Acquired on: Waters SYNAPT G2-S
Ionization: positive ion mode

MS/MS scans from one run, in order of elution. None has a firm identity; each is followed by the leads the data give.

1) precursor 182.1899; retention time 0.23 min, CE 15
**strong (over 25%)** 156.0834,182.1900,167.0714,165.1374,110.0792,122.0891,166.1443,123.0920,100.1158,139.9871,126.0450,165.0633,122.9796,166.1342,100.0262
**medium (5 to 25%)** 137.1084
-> Ion formula probably C12H24N+. Much of the strong signal is not assigned to this ion.

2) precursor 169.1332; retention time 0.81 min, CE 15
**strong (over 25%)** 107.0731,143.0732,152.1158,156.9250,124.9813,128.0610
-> Ion formula probably C9H17N2O+. A better scan would help confirm this. Much of the strong signal is not assigned to this ion.

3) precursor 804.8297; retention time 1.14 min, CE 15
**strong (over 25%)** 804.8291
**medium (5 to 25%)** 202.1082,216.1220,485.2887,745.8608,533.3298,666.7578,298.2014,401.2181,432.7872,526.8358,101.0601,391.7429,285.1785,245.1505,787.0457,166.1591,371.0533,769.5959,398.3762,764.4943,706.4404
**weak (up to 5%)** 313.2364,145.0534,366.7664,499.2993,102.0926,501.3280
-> Small ions: 166.1591 C11H20N+, 102.0926 C5H12NO+. The spectrum may be mixed.
